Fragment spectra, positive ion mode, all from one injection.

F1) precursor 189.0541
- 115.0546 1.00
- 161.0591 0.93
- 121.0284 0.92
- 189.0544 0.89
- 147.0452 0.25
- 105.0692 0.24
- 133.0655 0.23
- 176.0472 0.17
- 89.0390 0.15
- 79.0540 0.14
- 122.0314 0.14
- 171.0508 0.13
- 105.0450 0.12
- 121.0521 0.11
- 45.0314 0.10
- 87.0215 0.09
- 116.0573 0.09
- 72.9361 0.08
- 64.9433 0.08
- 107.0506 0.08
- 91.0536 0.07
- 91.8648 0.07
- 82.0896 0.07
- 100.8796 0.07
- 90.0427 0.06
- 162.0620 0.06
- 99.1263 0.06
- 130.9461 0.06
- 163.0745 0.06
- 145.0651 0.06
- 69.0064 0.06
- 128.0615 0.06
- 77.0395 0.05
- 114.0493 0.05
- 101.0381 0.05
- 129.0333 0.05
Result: [M+H]+ of C11H8O3; a weak lead is Plumbagin, CC1=CC(=O)c2c(O)cccc2C1=O or something close to it. A better scan would help confirm this. (p = 0.50). Retention time: 540 s.
Possible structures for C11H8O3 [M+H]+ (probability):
Plumbagin, CC1=CC(=O)c2c(O)cccc2C1=O 0.30
Isoplumbagin, CC1=CC(=O)c2cccc(O)c2C1=O 0.06
other 0.64
Peak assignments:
89.0390 = C7H5+ (loss of C4H4O3)
91.0536 = C7H7+ (loss of C4H2O3)
101.0381 = C8H5+ (loss of C3H4O3)
105.0692 = C8H9+ (loss of C3O3)
115.0546 = C9H7+ (loss of C2H2O3)
121.0284 = C7H5O2+ (loss of C4H4O)
129.0333 = C9H5O+ (loss of C2H4O2)
145.0651 = C10H9O+ (loss of CO2)
161.0591 = C10H9O2+ (loss of CO)
189.0544 = C11H9O3+ (precursor)

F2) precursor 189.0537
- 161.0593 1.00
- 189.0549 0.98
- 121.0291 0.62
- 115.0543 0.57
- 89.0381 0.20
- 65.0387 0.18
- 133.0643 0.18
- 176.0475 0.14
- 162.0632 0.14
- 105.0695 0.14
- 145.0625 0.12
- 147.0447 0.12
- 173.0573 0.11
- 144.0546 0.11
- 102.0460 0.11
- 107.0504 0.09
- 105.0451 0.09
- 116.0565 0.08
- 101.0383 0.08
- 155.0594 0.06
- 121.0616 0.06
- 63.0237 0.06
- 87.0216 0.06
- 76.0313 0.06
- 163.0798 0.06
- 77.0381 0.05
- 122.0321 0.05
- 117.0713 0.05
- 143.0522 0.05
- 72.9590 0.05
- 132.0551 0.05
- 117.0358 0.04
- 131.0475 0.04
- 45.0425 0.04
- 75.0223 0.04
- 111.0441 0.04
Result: [M+H]+ of C11H8O3; best candidate, uncertain: Plumbagin, CC1=CC(=O)c2c(O)cccc2C1=O. Class: Naphthalenes. A better scan would help confirm this. (p = 0.55). Retention time: 541 s.
Possible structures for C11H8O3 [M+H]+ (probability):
Plumbagin, CC1=CC(=O)c2c(O)cccc2C1=O 0.55
Isoplumbagin, CC1=CC(=O)c2cccc(O)c2C1=O 0.06
other 0.39
Peak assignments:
65.0387 = C5H5+ (loss of C6H4O3)
77.0381 = C6H5+ (loss of C5H4O3)
89.0381 = C7H5+ (loss of C4H4O3)
101.0383 = C8H5+ (loss of C3H4O3)
102.0460 = C8H6+•
105.0695 = C8H9+ (loss of C3O3)
115.0543 = C9H7+ (loss of C2H2O3)
133.0643 = C9H9O+ (loss of C2O2)
161.0593 = C10H9O2+ (loss of CO)
189.0549 = C11H9O3+ (precursor)

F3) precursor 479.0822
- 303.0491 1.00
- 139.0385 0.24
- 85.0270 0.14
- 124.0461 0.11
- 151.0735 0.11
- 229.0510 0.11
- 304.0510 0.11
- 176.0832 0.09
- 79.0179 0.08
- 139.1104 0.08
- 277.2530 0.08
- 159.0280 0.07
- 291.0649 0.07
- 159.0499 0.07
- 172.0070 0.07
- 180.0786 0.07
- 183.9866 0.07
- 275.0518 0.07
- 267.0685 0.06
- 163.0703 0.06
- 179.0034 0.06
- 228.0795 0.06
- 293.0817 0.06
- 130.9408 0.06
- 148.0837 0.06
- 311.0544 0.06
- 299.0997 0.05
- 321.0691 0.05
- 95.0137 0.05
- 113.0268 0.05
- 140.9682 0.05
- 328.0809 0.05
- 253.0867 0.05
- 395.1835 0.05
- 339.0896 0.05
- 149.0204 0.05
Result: Tentative composition C21H19O13+. A better scan would help confirm this. (p = 0.66). Retention time: 547 s.
Possible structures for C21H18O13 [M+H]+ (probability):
Quercetin-3-O-glucuronide, O=C(O)C1OC(Oc2c(-c3ccc(O)c(O)c3)oc3cc(O)cc(O)c3c2=O)C(O)C(O)C1O 0.21
other 0.79
Peak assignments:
79.0179 = C5H3O+
139.0385 = C7H7O3+
159.0280 = C6H7O5+
291.0649 = C18H11O4+ (loss of C3H8O9)
303.0491 = C15H11O7+ (loss of C6H8O6)
311.0544 = C17H11O6+ (loss of C4H8O7)

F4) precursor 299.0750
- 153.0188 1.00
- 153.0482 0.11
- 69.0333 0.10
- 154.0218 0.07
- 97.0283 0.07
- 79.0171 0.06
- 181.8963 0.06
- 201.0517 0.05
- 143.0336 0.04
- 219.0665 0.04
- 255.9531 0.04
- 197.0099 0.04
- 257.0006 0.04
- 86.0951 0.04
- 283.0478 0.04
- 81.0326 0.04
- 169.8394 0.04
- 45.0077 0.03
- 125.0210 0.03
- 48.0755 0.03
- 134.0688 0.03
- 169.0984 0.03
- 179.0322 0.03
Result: Tentative composition C13H15O8+. A better scan would help confirm this. Retention time: 547 s.

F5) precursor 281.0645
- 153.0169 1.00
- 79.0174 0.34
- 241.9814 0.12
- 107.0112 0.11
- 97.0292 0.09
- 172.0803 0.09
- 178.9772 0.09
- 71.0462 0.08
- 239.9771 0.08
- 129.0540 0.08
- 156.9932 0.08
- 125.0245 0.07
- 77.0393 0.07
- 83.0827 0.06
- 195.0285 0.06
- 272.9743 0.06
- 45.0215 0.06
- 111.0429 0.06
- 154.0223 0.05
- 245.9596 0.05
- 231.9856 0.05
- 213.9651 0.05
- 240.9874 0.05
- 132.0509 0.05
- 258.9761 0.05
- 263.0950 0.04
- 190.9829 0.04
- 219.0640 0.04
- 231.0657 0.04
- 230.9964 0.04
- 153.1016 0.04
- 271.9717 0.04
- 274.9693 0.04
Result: Ion C13H13O7+, likely [M+H]+ of C13H12O7; structure open. Class: Benzene and substituted derivatives. (p = 0.80). Retention time: 548 s.
Peak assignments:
79.0174 = C5H3O+
111.0429 = C6H7O2+ (loss of C7H6O5)
129.0540 = C6H9O3+ (loss of C7H4O4)
153.0169 = C7H5O4+ (loss of C6H8O3)
195.0285 = C9H7O5+ (loss of C4H6O2)
219.0640 = C12H11O4+ (loss of CH2O3)

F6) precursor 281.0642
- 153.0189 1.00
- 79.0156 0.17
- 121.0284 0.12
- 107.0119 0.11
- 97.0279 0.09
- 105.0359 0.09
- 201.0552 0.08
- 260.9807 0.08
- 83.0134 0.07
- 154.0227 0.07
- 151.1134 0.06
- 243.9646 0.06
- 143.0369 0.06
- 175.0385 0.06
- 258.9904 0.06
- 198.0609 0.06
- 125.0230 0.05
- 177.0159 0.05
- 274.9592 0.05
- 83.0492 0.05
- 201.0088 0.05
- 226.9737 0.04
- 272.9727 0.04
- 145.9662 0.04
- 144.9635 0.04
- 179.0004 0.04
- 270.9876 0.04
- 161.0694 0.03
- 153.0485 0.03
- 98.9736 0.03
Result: Ion C13H13O7+, likely [M+H]+ of C13H12O7; structure open. Retention time: 548 s.

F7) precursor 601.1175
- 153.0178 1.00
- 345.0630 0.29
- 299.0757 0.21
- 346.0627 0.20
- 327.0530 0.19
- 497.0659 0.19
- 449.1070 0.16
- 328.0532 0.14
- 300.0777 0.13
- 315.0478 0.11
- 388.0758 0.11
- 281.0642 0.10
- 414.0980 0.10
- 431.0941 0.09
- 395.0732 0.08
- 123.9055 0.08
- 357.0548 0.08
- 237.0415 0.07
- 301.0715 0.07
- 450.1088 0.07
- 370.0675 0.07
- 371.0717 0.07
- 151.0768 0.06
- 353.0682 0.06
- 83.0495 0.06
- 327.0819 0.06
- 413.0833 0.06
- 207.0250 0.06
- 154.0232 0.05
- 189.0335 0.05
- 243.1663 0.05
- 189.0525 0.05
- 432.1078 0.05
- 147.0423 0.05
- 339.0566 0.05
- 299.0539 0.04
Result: Ion formula C28H25O15+; adduct and structure open. A better scan would help confirm this. (p = 0.96). Retention time: 550 s.
Peak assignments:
83.0495 = C5H7O+
153.0178 = C7H5O4+
281.0642 = C13H13O7+
299.0539 = C16H11O6+
299.0757 = C13H15O8+
300.0777 = C20H12O3+•
315.0478 = C16H11O7+
327.0530 = C10H15O12+
388.0758 = C19H16O9+•
395.0732 = C21H15O8+
413.0833 = C21H17O9+ (loss of C7H8O6)
431.0941 = C21H19O10+ (loss of C7H6O5)
449.1070 = C21H21O11+ (loss of C7H4O4)

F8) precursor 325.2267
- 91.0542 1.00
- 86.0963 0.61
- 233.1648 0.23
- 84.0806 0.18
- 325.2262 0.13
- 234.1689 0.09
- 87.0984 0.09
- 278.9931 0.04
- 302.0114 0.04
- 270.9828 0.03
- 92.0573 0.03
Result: Ion formula C21H29N2O+; adduct and structure open. A better scan would help confirm this. (p = 0.98). Retention time: 551 s.
Peak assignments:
84.0806 = C5H10N+
86.0963 = C5H12N+
91.0542 = C7H7+
233.1648 = C14H21N2O+ (loss of C7H8)
325.2262 = C21H29N2O+ (precursor)

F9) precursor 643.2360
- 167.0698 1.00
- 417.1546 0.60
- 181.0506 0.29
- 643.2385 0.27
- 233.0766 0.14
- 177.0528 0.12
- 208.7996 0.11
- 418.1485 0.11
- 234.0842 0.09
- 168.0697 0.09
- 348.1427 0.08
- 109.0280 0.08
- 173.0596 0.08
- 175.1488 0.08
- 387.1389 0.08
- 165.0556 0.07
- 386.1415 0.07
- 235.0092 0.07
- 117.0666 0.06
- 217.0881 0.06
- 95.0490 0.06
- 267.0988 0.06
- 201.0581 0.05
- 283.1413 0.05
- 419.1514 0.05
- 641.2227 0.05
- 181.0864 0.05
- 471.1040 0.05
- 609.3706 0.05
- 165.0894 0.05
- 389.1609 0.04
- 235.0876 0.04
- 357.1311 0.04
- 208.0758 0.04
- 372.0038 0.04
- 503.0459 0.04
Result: Ion C33H39O13+, likely [M+H]+ of C33H38O13; structure open. A better scan would help confirm this. (p = 0.76). Retention time: 551 s.
Peak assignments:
95.0490 = C6H7O+
109.0280 = C6H5O2+
165.0894 = C10H13O2+
167.0698 = C9H11O3+
173.0596 = C11H9O2+
357.1311 = C20H21O6+
417.1546 = C22H25O8+
643.2385 = C33H39O13+ (precursor)

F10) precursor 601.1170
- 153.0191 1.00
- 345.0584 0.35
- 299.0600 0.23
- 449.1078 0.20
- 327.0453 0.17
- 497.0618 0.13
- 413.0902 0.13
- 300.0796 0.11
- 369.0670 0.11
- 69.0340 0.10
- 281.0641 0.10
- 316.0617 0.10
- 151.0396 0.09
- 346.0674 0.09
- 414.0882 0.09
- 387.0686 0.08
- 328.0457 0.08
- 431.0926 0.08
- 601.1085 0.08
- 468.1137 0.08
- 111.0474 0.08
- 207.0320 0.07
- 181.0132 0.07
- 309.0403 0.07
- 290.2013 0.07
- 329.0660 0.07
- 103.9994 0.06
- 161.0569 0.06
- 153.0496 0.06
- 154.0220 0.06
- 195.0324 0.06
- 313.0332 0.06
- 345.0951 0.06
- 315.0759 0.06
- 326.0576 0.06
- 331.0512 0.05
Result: Ion formula C28H25O15+; adduct and structure open. Retention time: 551 s.

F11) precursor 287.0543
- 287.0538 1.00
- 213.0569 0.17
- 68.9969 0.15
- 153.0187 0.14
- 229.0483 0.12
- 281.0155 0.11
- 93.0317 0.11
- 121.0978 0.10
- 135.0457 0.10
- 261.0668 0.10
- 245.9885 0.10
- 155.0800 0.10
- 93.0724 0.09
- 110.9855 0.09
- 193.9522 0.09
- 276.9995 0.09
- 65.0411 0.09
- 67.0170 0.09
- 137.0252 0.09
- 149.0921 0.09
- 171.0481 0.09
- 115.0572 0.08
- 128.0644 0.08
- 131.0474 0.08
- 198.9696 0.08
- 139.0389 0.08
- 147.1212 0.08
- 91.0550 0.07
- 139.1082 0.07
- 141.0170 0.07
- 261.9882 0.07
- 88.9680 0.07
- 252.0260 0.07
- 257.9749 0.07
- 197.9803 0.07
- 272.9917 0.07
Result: Tentative composition C15H11O6+. Retention time: 553 s.

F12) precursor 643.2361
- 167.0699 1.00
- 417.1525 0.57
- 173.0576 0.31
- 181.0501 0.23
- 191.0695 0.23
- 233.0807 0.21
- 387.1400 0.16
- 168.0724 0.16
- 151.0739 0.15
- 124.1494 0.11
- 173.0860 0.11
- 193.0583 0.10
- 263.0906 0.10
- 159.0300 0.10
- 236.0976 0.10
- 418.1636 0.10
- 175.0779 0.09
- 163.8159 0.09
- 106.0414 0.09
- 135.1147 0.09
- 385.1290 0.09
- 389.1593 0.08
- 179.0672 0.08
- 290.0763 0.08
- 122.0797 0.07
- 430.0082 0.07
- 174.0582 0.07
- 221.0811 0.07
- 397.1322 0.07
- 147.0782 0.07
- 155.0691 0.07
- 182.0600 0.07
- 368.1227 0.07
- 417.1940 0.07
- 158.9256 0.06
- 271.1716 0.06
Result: Ion C33H39O13+, likely [M+H]+ of C33H38O13; structure open. A better scan would help confirm this. (p = 0.76). Retention time: 553 s.
Peak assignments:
151.0739 = C9H11O2+
155.0691 = C8H11O3+
167.0699 = C9H11O3+
191.0695 = C11H11O3+
233.0807 = C13H13O4+
263.0906 = C14H15O5+
389.1593 = C21H25O7+
397.1322 = C15H25O12+
417.1525 = C22H25O8+

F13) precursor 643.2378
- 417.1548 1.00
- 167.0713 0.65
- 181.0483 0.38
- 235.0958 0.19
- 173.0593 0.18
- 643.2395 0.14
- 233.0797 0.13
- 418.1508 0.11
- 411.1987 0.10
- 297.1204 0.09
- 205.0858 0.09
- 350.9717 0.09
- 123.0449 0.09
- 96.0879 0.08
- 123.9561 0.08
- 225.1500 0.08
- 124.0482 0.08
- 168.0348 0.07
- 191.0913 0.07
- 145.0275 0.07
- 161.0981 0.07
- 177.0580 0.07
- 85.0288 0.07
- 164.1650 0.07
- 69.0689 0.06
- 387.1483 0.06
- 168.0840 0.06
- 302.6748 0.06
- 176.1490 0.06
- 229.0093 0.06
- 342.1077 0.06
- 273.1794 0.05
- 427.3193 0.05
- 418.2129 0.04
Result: Ion C33H39O13+, likely [M+H]+ of C33H38O13; structure open. A better scan would help confirm this. (p = 0.71). Retention time: 553 s.
Peak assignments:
69.0689 = C5H9+
85.0288 = C4H5O2+
145.0275 = C9H5O2+
173.0593 = C11H9O2+
181.0483 = C9H9O4+
191.0913 = C8H15O5+
205.0858 = C12H13O3+
233.0797 = C13H13O4+
235.0958 = C13H15O4+
387.1483 = C14H27O12+
411.1987 = C21H31O8+
417.1548 = C22H25O8+
643.2395 = C33H39O13+ (precursor)

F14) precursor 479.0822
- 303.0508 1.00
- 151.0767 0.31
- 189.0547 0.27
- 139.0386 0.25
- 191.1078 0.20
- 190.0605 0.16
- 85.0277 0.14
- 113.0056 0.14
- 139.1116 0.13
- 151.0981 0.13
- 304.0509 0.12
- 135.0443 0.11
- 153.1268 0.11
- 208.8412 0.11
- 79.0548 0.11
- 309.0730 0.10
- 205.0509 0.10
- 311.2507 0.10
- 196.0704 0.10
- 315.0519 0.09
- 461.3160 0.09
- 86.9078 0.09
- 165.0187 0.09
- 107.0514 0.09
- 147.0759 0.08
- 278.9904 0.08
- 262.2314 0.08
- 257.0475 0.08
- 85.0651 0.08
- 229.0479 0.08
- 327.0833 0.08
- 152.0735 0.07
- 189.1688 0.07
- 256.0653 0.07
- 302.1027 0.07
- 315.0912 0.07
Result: Tentative composition C21H19O13+. A better scan would help confirm this. Retention time: 554 s.

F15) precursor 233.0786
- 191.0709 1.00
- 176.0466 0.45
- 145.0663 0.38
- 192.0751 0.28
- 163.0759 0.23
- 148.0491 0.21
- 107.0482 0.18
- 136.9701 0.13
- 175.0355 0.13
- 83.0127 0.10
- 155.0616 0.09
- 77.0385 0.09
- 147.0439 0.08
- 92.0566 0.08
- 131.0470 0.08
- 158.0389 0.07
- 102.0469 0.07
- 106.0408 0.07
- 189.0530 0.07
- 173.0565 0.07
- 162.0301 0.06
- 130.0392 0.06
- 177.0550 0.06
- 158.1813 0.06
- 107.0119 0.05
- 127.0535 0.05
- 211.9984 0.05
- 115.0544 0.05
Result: Ion formula C13H13O4+; adduct and structure open. A better scan would help confirm this. Retention time: 556 s.

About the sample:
Source: Nepenthes x ventrata
Instrument: Bruker Daltonics maXis series
Preparation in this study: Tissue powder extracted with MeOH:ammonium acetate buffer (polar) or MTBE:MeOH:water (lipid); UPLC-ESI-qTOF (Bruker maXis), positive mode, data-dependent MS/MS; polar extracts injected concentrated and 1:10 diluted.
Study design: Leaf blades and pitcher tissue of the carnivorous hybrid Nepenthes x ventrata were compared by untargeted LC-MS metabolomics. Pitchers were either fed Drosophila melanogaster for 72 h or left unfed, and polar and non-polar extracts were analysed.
Material: leaf blade
Time: 72 h
Extract: polar (methanol buffer)
Treatment: untreated (no prey)
Method: concentrated injection, positive mode
Title: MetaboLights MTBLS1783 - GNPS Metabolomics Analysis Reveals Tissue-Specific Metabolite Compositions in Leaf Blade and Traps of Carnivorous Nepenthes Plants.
